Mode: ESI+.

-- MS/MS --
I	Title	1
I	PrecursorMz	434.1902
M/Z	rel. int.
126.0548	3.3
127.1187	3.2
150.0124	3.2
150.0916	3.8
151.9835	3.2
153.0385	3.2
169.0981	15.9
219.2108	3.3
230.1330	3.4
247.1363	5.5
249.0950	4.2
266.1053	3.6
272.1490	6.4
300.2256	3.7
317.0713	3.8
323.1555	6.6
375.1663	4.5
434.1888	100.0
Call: Fragments with one fitting formula: 150.0916 C9H12NO+. RT 0.6 min.

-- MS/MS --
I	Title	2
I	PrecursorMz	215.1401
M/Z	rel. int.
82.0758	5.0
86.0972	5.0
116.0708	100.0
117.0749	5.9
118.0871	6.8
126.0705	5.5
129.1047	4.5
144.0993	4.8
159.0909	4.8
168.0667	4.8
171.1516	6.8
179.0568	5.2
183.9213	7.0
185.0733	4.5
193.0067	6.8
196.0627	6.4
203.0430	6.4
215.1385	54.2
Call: Ion C10H19N2O3+, likely [M+H]+ of C10H18N2O3; structure open. Likely class: Carboxylic acids and derivatives. This scan alone may not settle the call. RT 0.6 min.
Assigned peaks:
- 86.0972 = C5H12N+
- 116.0708 = C5H10NO2+ (loss of C5H9NO)
- 215.1385 = C10H19N2O3+ (precursor)

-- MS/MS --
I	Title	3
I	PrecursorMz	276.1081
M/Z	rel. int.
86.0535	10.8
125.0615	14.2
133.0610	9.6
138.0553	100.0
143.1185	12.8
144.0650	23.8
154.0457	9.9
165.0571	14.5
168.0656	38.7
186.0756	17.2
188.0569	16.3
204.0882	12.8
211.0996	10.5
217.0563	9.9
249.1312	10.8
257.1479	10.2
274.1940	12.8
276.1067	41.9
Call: Best ion formula, uncertain: C11H18NO7+. RT 0.6 min.
Assigned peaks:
- 138.0553 = C7H8NO2+
- 144.0650 = C6H10NO3+
- 168.0656 = C8H10NO3+
- 186.0756 = C8H12NO4+ (loss of C3H6O3)
- 276.1067 = C11H18NO7+ (precursor)
Ranked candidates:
- N-Acetylmuramic Acid, CC(=O)NC1C(O)OC(CO)C(O)C1OC(C)C(=O)O as [M+H-H2O]+ 30%
- C=CC(=O)OC1OC(CO)C(O)C(O)C1NC(C)=O as [M+H]+ 16%
- 2-Acetamido-4-O-(1-carboxyethyl)-2-deoxyglucose, CC(=O)NC1C(O)OC(CO)C(OC(C)C(=O)O)C1O as [M+H-H2O]+ 5%
- something else 49%

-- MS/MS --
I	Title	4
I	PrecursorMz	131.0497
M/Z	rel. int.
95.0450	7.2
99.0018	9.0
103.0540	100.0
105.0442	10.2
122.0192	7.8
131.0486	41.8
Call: Ion formula C9H7O+; adduct and structure open. This scan alone may not settle the call. RT 0.7 min.
Assigned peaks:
- 103.0540 = C8H7+ (loss of CO)
- 131.0486 = C9H7O+ (precursor)
Ranked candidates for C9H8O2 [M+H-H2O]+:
- Cinnamic acid, O=C(O)C=Cc1ccccc1 30%
- something else 70%

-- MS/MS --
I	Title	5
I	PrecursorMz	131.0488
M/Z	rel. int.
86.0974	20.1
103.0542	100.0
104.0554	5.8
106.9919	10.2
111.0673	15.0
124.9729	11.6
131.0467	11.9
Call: Neutral losses: CO to 103.0542. Fragments with one fitting formula: 103.0542 C8H7+. RT 0.7 min.

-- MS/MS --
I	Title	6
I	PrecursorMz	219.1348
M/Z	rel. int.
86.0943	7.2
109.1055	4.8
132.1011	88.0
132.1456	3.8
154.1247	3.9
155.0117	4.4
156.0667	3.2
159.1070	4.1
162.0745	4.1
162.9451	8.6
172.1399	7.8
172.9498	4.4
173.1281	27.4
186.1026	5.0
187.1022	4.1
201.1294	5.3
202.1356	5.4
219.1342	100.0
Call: [M+H]+ of C9H18N2O4; a weak lead is Serylleucine, CC(C)CC(NC(=O)C(N)CO)C(=O)O or something close to it. Likely class: Carboxylic acids and derivatives. RT 0.7 min.
Assigned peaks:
- 132.1011 = C6H14NO2+ (loss of C3H5NO2)
- 173.1281 = C8H17N2O2+ (loss of CH2O2)
- 219.1342 = C9H19N2O4+ (precursor)
Ranked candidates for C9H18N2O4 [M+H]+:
- Serylleucine, CC(C)CC(NC(=O)C(N)CO)C(=O)O 47%
- Ser-Ile, CCC(C)C(NC(=O)C(N)CO)C(=O)O 8%
- something else 45%

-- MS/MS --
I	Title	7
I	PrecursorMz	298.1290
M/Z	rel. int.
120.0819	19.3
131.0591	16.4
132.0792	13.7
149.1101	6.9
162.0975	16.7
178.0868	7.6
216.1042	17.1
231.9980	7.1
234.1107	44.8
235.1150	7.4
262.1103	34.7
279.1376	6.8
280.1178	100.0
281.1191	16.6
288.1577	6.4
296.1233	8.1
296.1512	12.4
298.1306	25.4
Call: Ion formula C14H20NO6+; adduct and structure open. RT 0.7 min.

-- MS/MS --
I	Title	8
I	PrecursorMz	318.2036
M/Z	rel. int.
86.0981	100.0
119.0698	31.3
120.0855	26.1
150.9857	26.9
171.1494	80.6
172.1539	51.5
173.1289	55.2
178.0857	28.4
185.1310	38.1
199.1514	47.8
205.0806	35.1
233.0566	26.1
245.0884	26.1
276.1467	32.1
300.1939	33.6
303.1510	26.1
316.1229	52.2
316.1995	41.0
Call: Neutral losses: H2O to 300.1939. Fragments with one fitting formula: 171.1494 C9H19N2O+, 119.0698 C5H11O3+. RT 0.7 min.

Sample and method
Organism: Homo sapiens
Acquired on: maXis impact HD
Preparation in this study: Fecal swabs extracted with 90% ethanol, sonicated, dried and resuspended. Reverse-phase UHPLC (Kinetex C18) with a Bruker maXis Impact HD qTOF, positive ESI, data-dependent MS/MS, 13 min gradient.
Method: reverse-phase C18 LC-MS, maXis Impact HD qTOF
Material: stool (fecal swab)
Extract: 90% ethanol-water
Project: American Gut Phase 1 - Metabolomics
